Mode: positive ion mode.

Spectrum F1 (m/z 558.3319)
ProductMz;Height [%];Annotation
70.0656;100;C4H8N+
72.0812;26;C4H10N+
86.0967;3;
91.8867;2;
98.0603;11;C5H8NO+
120.0812;4;C8H10N+
126.0551;8;C6H8NO2+
136.0759;11;C8H10NO+
171.1495;13;C9H19N2O+
195.1131;3;
199.1443;4;C10H19N2O2+
217.1342;3;
263.1395;45;C14H19N2O3+
360.1924;51;C19H26N3O4+
Identity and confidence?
[M+H]+ of C29H43N5O6; probably CC(C)C(N)C(=O)NC(C(=O)N1CCCC1C(=O)N1CCCC1C(=O)NC(Cc1ccccc1)C(=O)O)C(C)C or a near isomer. Class: Polypeptides. Retention 5.8 min.
Chance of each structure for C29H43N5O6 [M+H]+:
77% CC(C)C(N)C(=O)NC(C(=O)N1CCCC1C(=O)N1CCCC1C(=O)NC(Cc1ccccc1)C(=O)O)C(C)C
23% other

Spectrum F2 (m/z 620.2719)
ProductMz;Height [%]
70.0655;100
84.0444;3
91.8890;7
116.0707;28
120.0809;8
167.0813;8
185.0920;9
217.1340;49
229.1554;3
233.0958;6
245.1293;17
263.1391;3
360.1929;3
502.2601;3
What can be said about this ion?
Small ions: 167.0813 C8H11N2O2+, 120.0809 C8H10N+, 116.0707 C5H10NO2+, 70.0655 C4H8N+. Retention 5.8 min.

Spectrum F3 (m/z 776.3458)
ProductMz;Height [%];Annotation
57.8888;4;
70.0293;12;C3H4NO+
70.0656;87;C4H8N+
86.0966;7;C5H12N+
91.8883;9;
136.0759;45;C8H10NO+
159.0765;12;C6H11N2O3+
197.1283;11;C10H17N2O2+
203.1028;100;C8H15N2O4+
499.1508;4;
562.2036;5;C26H32N3O11+
Identity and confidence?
Likely formula C35H49N7O13 ([M+H]+, ion C35H50N7O13+). Class: Polypeptides. Retention 5.8 min.
Chance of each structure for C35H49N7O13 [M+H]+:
13% CC(C)CC(NC(=O)C1CCC(=O)N1)C(=O)NC(CC(=O)O)C(=O)NC(C)C(=O)NC(Cc1ccc(O)cc1)C(=O)N1CCCC1C(=O)NC(CO)C(=O)O (in silico)
5% CCC(C)C(NC(=O)C1CCC(=O)N1)C(=O)NC(CC(=O)O)C(=O)NC(C)C(=O)NC(Cc1ccc(O)cc1)C(=O)N1CCCC1C(=O)NC(CO)C(=O)O (in silico)
82% other

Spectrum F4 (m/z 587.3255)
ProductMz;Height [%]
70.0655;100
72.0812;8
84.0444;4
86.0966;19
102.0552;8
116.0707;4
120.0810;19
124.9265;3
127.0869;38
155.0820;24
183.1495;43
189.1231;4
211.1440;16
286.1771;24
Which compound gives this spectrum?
Formula candidates: C22H47N6O12+, score 0.19. Small ions: 155.0820 C7H11N2O2+, 127.0869 C6H11N2O+, 120.0810 C8H10N+, 102.0552 C4H8NO2+, 86.0966 C5H12N+, 72.0812 C4H10N+, 70.0655 C4H8N+. Retention 5.8 min.

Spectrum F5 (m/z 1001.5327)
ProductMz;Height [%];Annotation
70.0656;58;C4H8N+
72.0812;24;C4H10N+
84.0446;6;C4H6NO+
86.0965;8;C5H12N+
91.8868;5;
119.0487;4;C8H7O+
127.0870;8;C6H11N2O+
136.0759;100;C8H10NO+
169.1339;34;C9H17N2O+
181.0969;18;C9H13N2O2+
197.1287;11;C10H17N2O2+
215.1392;19;C10H19N2O3+
275.1037;7;
292.1303;11;
Which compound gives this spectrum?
[M+H]+ of C47H72N10O14; probably CC(C)CC(NC(=O)C(NC(=O)C1CCCN1C(=O)C(CCC(=O)O)NC(=O)C(CCC(N)=O)NC(=O)C(N)Cc1ccc(O)cc1)C(C)C)C(=O)NCC(=O)N1CCCC1C(=O)NC(C(=O)O)C(C)C or a near isomer. Class: Carboxylic acids and derivatives. Retention 5.9 min.
Chance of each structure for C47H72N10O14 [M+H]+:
72% CC(C)CC(NC(=O)C(NC(=O)C1CCCN1C(=O)C(CCC(=O)O)NC(=O)C(CCC(N)=O)NC(=O)C(N)Cc1ccc(O)cc1)C(C)C)C(=O)NCC(=O)N1CCCC1C(=O)NC(C(=O)O)C(C)C
28% other

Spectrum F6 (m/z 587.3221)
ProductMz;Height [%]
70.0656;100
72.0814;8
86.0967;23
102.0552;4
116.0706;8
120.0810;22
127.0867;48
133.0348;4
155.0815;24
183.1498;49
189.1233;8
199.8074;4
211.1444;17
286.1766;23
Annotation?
Small ions: 155.0815 C7H11N2O2+, 127.0867 C6H11N2O+, 120.0810 C8H10N+, 116.0706 C5H10NO2+, 86.0967 C5H12N+, 72.0814 C4H10N+, 70.0656 C4H8N+. Retention 5.9 min.

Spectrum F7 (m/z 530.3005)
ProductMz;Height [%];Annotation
70.0656;100;C4H8N+
72.0812;8;C4H10N+
86.0965;28;C5H12N+
91.8873;8;
106.0499;7;C3H8NO3+
116.0708;5;C5H10NO2+
120.0811;19;C8H10N+
127.0865;18;C6H11N2O+
155.0820;8;C7H11N2O2+
217.1338;10;C13H17N2O+
229.1554;14;C11H21N2O3+
261.7721;7;
286.1776;6;
523.2580;5;
Annotation?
[M+H]+ of C27H39N5O6; a weak lead is CCC(C)C(NC(=O)C1CCCN1C(=O)CNC(=O)C1CCCN1C(=O)C(N)Cc1ccccc1)C(=O)O or something close to it. Class: Polypeptides. Retention 5.9 min.
Chance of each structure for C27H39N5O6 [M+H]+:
40% CCC(C)C(NC(=O)C1CCCN1C(=O)CNC(=O)C1CCCN1C(=O)C(N)Cc1ccccc1)C(=O)O
4% CC(C)CC(NC(=O)C1CCCN1C(=O)CNC(=O)C1CCCN1C(=O)C(N)Cc1ccccc1)C(=O)O (in silico)
56% other

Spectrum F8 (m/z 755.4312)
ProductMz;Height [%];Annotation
70.0656;100;C4H8N+
84.0448;7;C4H6NO+
86.0966;11;C5H12N+
91.8884;4;
101.0710;5;C4H9N2O+
115.0867;32;C5H11N2O+
129.0663;5;C5H9N2O2+
132.1022;4;
143.1183;9;C7H15N2O+
198.1244;5;C9H16N3O2+
226.1193;26;C10H16N3O3+
243.1681;3;
258.1074;3;
355.1631;3;
Annotation?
Ion formula C34H59N8O11+; adduct and structure open. A better scan would help confirm this. Retention 5.9 min.

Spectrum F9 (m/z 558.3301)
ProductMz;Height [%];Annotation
70.0655;100;C4H8N+
72.0811;25;C4H10N+
86.0966;6;C5H12N+
91.8876;3;
98.0600;9;C5H8NO+
120.0810;5;C8H10N+
126.0552;9;C6H8NO2+
166.0860;2;
171.1495;12;C9H19N2O+
195.1130;4;C10H15N2O2+
199.1446;7;C10H19N2O2+
213.1237;3;
263.1393;47;C14H19N2O3+
360.1921;56;C19H26N3O4+
Annotation?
[M+H]+ of C29H43N5O6; probably CC(C)C(N)C(=O)NC(C(=O)N1CCCC1C(=O)N1CCCC1C(=O)NC(Cc1ccccc1)C(=O)O)C(C)C or a near isomer. Class: Polypeptides. Retention 5.9 min.
Chance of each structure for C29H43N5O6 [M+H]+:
77% CC(C)C(N)C(=O)NC(C(=O)N1CCCC1C(=O)N1CCCC1C(=O)NC(Cc1ccccc1)C(=O)O)C(C)C
23% other

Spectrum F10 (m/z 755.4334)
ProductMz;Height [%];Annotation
65.0755;6;
70.0656;100;C4H8N+
72.0811;10;C4H10N+
77.8901;6;
86.0967;18;C5H12N+
91.8894;29;
115.0866;25;C5H11N2O+
186.2004;8;
198.1243;9;C9H16N3O2+
226.1188;28;C10H16N3O3+
242.3033;7;
464.9694;8;
Best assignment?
Likely formula C34H58N8O11 ([M+H]+, ion C34H59N8O11+). A better scan would help confirm this. Retention 5.9 min.

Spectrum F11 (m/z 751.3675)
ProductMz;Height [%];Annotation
70.0655;100;C4H8N+
72.0812;27;C4H10N+
91.8872;3;
120.0810;13;C8H10N+
136.0759;31;C8H10NO+
166.0863;6;C9H12NO2+
169.1336;19;C9H17N2O+
181.0983;3;
197.1290;6;C10H17N2O2+
209.0927;4;C10H13N2O3+
233.1288;8;C13H17N2O2+
261.1244;5;C14H17N2O3+
263.1388;12;C14H19N2O3+
326.1725;4;
Identity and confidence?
[M+H]+ of C38H50N6O10; a weak lead is CC(C)C(NC(=O)C1CCCN1C(=O)C(N)Cc1ccc(O)cc1)C(=O)NC(CCC(=O)O)C(=O)N1CCCC1C(=O)NC(Cc1ccccc1)C(=O)O or something close to it. Class: Carboxylic acids and derivatives. Retention 6.0 min.
Chance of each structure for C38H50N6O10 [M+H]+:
63% CC(C)C(NC(=O)C1CCCN1C(=O)C(N)Cc1ccc(O)cc1)C(=O)NC(CCC(=O)O)C(=O)N1CCCC1C(=O)NC(Cc1ccccc1)C(=O)O
37% other

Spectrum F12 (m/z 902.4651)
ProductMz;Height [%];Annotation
70.0655;100;C4H8N+
72.0816;7;C4H10N+
86.0969;10;C5H12N+
120.0809;70;C8H10N+
167.0819;18;C8H11N2O2+
195.0762;8;C9H11N2O3+
197.1354;6;
212.1024;31;C9H14N3O3+
217.0979;6;C12H13N2O2+
229.1550;67;C11H21N2O3+
332.1252;10;
395.7493;6;
482.7053;7;
585.3745;7;
Which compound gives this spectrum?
[M+H]+ of C42H63N9O13; a weak lead is CCC(C)C(NC(=O)C1CCCN1C(=O)C(CC(N)=O)NC(=O)C1CCCN1C(=O)C(NC(=O)C(CC(=O)O)NC(=O)C(CO)NC(=O)C(N)Cc1ccccc1)C(C)CC)C(=O)O or something close to it. Class: Peptidomimetics. Retention 6.0 min.
Chance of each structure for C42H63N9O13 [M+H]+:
28% CCC(C)C(NC(=O)C1CCCN1C(=O)C(CC(N)=O)NC(=O)C1CCCN1C(=O)C(NC(=O)C(CC(=O)O)NC(=O)C(CO)NC(=O)C(N)Cc1ccccc1)C(C)CC)C(=O)O
3% CCC(C)C(NC(=O)C(CC(=O)O)NC(=O)C(CO)NC(=O)C(N)Cc1ccccc1)C(=O)N1CCCC1C(=O)NC(CC(N)=O)C(=O)N1CCCC1C(=O)NC(CC(C)C)C(=O)O (in silico)
69% other

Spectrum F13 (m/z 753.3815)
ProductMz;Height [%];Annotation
70.0655;100;C4H8N+
77.0366;5;
86.0968;10;C5H12N+
115.0868;19;C5H11N2O+
133.8306;5;
138.1130;5;
226.1180;25;C10H16N3O3+
309.0757;5;
331.9761;5;
586.9788;6;
Identity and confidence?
Tentative composition C33H53N8O12+. A better scan would help confirm this. Retention 6.1 min.

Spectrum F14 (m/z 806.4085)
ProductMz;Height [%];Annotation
70.0655;100;C4H8N+
72.0812;7;C4H10N+
115.0867;2;
120.0810;63;C8H10N+
141.1023;12;C7H13N2O+
148.0611;4;
169.0972;8;C8H13N2O2+
217.1338;18;C13H17N2O+
219.1497;21;C13H19N2O+
245.1132;70;C10H17N2O5+
247.1446;9;C14H19N2O2+
Identity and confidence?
[M+H]+ of C41H55N7O10; probably CC(NC(=O)C(NC(=O)C(N)Cc1ccccc1)C(C)C)C(=O)N1CCCC1C(=O)NC(Cc1ccccc1)C(=O)N1CCCC1C(=O)NC(CCC(=O)O)C(=O)O or a near isomer. Class: Carboxylic acids and derivatives. Retention 6.1 min.
Chance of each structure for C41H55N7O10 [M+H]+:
74% CC(NC(=O)C(NC(=O)C(N)Cc1ccccc1)C(C)C)C(=O)N1CCCC1C(=O)NC(Cc1ccccc1)C(=O)N1CCCC1C(=O)NC(CCC(=O)O)C(=O)O
26% other

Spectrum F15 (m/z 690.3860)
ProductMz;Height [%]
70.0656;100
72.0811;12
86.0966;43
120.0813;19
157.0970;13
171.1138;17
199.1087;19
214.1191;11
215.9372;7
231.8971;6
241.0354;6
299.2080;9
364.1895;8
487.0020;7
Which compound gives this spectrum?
Small ions: 157.0970 C7H13N2O2+, 120.0813 C8H10N+, 86.0966 C5H12N+, 72.0811 C4H10N+, 70.0656 C4H8N+. Retention 6.2 min.

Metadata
Source given for the study: 818|Bacteroides thetaiotaomicron
Mass spectrometer: Q Exactive
Treatment: Cheese extract
Medium: PSB
Extract: C18 SPE, methanol-water (1:1)
Method: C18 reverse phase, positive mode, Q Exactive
Time: 72 h
Data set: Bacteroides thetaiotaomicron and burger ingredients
